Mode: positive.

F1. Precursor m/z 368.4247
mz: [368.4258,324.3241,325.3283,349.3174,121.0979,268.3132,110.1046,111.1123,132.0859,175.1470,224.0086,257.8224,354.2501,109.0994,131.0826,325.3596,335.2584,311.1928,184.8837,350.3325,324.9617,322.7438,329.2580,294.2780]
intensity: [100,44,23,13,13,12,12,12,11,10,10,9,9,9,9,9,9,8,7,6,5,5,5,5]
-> Ion formula probably C25H54N+. Much of the strong signal is not assigned to this ion. tR 565 s.

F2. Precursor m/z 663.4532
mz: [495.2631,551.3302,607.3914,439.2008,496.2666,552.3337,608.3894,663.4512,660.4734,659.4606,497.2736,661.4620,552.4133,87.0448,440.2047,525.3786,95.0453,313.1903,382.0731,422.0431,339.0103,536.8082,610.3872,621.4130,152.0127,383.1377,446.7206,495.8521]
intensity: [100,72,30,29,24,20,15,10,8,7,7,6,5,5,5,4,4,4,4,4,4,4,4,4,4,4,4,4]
ion: ["C30H40O4P+","C34H48O4P+","C38H56O4P+ (loss of C4H8)","C26H32O4P+",null,null,null,"C42H64O4P+ precursor",null,null,null,null,null,null,null,null,null,null,null,null,null,null,null,null,null,null,null,null]
-> [M+H]+ of C42H63O4P, probably Tris(2,4-di-tert-butylphenyl)phosphate, CC(C)(C)c1ccc(OP(=O)(Oc2ccc(C(C)(C)C)cc2C(C)(C)C)Oc2ccc(C(C)(C)C)cc2C(C)(C)C)c(C(C)(C)C)c1. Likely class: Organic phosphoric acids and derivatives. tR 576 s.
Ranked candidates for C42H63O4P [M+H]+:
Tris(2,4-di-tert-butylphenyl)phosphate, CC(C)(C)c1ccc(OP(=O)(Oc2ccc(C(C)(C)C)cc2C(C)(C)C)Oc2ccc(C(C)(C)C)cc2C(C)(C)C)c(C(C)(C)C)c1 (80%)
something else (20%)

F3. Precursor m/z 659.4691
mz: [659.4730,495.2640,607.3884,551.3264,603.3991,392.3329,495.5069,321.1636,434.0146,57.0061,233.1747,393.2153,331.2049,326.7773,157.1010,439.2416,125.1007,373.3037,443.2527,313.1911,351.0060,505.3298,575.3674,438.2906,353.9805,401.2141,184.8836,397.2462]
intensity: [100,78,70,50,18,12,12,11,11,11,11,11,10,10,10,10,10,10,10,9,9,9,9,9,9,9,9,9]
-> Ion formula probably C34H68NaO10+. Another ion of the same compound would help confirm this. Much of the strong signal is not assigned to this ion. tR 576 s.

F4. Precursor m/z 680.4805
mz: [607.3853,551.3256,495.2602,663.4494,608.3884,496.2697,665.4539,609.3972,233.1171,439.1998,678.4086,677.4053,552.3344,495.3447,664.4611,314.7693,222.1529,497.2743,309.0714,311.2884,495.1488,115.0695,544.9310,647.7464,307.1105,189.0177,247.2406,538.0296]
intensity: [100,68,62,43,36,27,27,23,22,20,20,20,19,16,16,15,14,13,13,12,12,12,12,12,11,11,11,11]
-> Ion formula probably C42H67NO4P+. tR 577 s.

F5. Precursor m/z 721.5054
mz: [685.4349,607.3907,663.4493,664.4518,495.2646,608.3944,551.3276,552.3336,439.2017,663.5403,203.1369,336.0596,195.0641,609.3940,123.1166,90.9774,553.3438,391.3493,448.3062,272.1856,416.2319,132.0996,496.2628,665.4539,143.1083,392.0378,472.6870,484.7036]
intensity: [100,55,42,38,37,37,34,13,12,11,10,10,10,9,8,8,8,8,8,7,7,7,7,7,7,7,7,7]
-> Ion formula probably C44H70N2O4P+. Another ion of the same compound would help confirm this. tR 583 s.

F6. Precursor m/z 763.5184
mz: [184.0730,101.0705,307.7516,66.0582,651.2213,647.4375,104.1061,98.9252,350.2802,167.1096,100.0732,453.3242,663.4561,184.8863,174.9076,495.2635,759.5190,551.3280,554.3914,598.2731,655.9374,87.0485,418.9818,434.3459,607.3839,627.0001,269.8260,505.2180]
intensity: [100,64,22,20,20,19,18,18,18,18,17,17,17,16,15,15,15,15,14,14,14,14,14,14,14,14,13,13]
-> By mass alone: 104.1061 C5H14NO+, 101.0705 C4H9N2O+. Commonly read as 104.1061 (choline), though other structures fit. tR 588 s.

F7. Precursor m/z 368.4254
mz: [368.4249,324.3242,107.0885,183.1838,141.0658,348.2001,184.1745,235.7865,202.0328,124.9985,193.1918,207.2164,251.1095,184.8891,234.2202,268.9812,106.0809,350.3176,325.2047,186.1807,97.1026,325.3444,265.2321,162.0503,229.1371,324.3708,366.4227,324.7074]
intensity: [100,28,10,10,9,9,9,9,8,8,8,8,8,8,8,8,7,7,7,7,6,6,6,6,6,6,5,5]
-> Ion formula probably C25H54N+. This scan alone may not settle the call. tR 595 s.

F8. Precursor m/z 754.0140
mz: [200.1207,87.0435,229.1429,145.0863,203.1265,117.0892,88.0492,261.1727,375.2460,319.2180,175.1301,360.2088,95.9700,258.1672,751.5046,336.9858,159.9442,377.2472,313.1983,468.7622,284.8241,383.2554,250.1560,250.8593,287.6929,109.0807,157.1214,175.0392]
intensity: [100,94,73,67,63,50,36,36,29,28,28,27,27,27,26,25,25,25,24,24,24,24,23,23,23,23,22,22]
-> By mass alone: 145.0863 C7H13O3+, 87.0435 C4H7O2+. tR 621 s.

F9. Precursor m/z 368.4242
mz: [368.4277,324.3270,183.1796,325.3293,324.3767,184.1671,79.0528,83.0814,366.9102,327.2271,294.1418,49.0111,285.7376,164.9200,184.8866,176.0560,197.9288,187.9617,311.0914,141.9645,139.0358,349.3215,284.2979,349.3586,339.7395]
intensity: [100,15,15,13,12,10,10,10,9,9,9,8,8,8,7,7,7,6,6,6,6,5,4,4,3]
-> Ion formula probably C25H54N+. tR 628 s.

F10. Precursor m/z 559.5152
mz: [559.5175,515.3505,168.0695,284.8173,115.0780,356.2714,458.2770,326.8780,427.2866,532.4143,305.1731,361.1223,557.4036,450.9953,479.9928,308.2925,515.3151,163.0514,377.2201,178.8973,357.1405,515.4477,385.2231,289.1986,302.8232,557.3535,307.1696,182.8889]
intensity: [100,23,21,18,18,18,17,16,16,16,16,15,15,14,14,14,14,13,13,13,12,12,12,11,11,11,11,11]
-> Ion formula probably C34H68N2NaO2+. Another ion of the same compound would help confirm this. Much of the strong signal is not assigned to this ion. tR 636 s.

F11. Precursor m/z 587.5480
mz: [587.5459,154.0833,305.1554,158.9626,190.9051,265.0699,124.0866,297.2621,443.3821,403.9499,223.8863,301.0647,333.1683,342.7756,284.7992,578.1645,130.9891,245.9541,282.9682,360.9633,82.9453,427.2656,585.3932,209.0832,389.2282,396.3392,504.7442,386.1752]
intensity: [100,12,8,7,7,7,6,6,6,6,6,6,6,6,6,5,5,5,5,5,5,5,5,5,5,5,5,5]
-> Ion formula probably C36H72N2NaO2+. Another ion of the same compound would help confirm this. tR 639 s.

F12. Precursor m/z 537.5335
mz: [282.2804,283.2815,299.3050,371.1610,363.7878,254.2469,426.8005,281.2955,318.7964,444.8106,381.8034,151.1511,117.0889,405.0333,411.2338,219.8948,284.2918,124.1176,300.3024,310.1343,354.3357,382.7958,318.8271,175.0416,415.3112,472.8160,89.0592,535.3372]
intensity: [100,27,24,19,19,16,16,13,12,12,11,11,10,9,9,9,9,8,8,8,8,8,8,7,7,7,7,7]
ion: ["C18H36NO+",null,"C18H39N2O+",null,null,"C16H32NO+",null,"C18H37N2+",null,null,null,null,null,null,null,null,null,null,null,null,"C22H44NO2+",null,null,null,null,null,null,null]
-> C34H69N2O2+; most likely C34H68N2O2 as [M+H]+. No structure assigned. Likely class: Fatty Acyls. tR 639 s.
Ranked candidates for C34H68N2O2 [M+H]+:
N-[2-(hexadecanoylamino)ethyl]hexadecanamide, CCCCCCCCCCCCCCCC(=O)NCCNC(=O)CCCCCCCCCCCCCCC (38%)
2-hexyl-N-[2-(2-hexyldecanoylamino)ethyl]decanamide, CCCCCCCCC(CCCCCC)C(=O)NCCNC(=O)C(CCCCCC)CCCCCCCC (4%)
something else (58%)

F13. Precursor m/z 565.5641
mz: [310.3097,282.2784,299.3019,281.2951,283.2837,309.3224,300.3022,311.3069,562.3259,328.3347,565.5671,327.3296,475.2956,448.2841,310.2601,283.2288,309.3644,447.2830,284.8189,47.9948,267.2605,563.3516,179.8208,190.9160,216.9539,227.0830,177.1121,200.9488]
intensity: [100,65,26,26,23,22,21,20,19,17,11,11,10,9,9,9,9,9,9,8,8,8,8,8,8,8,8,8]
ion: ["C20H40NO+","C18H36NO+",null,"C18H37N2+",null,null,null,"C19H39N2O+",null,null,"C36H73N2O2+ precursor",null,null,null,null,null,null,null,null,null,null,null,null,null,null,null,null,null]
-> Ion formula probably C36H73N2O2+. tR 645 s.
Ranked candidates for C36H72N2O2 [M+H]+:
N-[2-(hexadecanoylamino)ethyl]octadecanamide, CCCCCCCCCCCCCCCCCC(=O)NCCNC(=O)CCCCCCCCCCCCCCC (29%)
something else (71%)

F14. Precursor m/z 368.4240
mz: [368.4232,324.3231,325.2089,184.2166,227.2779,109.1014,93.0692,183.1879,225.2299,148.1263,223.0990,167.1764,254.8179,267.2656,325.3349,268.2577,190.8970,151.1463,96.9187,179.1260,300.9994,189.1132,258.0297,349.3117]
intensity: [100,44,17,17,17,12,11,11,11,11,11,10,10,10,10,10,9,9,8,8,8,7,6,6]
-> Ion formula probably C25H54N+. This scan alone may not settle the call. Much of the strong signal is not assigned to this ion. tR 658 s.

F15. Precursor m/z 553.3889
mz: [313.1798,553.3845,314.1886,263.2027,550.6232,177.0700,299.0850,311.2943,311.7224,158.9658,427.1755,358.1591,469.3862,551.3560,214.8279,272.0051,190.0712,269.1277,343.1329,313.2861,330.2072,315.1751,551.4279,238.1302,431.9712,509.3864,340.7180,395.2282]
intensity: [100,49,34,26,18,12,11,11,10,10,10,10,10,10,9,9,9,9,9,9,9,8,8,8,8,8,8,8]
ion: ["C20H25O3+","C33H54NaO5+ precursor","C20H26O3+•",null,null,"C14H9+",null,"C20H39O2+",null,null,null,null,null,null,null,null,null,null,null,null,null,null,null,null,null,null,null,null]
-> [M+Na]+ of C33H54O5; a weak lead is vitamin e succinate, Cc1c(C)c2c(c(C)c1OC(=O)CCC(=O)O)CCC(C)(CCCC(C)CCCC(C)CCCC(C)C)O2 or something close to it. This scan alone may not settle the call. tR 659 s.
Ranked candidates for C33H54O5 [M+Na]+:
vitamin e succinate, Cc1c(C)c2c(c(C)c1OC(=O)CCC(=O)O)CCC(C)(CCCC(C)CCCC(C)CCCC(C)C)O2 (36%)
CC(=O)Oc1c(C)c(C)c2c(c1C)CC(OC(C)=O)C(C)(CCCC(C)CCCC(C)CCCC(C)C)O2 (3%)
something else (61%)

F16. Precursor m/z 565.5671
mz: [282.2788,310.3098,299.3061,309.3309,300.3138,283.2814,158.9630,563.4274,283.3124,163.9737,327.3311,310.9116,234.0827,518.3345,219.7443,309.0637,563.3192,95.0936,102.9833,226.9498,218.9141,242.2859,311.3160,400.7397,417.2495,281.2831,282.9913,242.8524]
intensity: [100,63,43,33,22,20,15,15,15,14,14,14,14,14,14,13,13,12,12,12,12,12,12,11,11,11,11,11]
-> Ion formula probably C36H73N2O2+. tR 667 s.

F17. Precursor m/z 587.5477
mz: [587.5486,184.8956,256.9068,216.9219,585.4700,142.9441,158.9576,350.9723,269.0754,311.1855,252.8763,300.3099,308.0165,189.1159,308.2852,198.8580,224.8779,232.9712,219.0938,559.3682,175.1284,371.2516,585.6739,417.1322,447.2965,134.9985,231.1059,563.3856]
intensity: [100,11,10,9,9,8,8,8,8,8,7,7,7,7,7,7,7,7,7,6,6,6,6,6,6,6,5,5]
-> Ion formula probably C36H72N2NaO2+. Another ion of the same compound would help confirm this. tR 668 s.

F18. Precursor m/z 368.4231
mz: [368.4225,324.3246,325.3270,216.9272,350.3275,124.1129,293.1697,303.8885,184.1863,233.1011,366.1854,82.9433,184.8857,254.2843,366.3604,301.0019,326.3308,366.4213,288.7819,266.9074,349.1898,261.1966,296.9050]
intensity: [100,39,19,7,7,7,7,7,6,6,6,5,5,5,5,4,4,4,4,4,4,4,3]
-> Ion formula probably C25H54N+. This scan alone may not settle the call. tR 691 s.

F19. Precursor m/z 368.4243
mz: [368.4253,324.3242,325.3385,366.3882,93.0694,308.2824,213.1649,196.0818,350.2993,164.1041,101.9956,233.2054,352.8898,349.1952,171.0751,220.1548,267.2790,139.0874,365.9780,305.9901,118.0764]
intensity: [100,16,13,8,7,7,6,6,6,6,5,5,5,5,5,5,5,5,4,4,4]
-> Ion formula probably C25H54N+. This scan alone may not settle the call. tR 783 s.

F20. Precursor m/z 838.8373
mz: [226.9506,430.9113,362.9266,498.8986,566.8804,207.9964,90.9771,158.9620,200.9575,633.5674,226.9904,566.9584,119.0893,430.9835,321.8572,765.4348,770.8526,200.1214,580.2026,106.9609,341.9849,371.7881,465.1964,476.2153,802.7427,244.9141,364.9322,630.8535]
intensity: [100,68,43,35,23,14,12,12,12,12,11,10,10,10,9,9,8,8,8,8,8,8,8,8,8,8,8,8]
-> Reads as salt cluster ion (C12H12O24Na13+). This scan alone may not settle the call. tR 792 s.

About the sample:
Source: Mus musculus
Acquired on: maXis
Study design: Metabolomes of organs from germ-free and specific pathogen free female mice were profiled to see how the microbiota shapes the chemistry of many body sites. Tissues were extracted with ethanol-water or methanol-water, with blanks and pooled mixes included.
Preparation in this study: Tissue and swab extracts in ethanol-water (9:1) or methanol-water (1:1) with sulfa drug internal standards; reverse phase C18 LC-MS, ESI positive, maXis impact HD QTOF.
Genotype: germ free
Extract: ethanol-water (9:1)
Method: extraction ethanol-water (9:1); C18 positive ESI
Health: healthy
Sex: female
Project: 3D Germ Free and Specific Pathogen Free Mice
Repository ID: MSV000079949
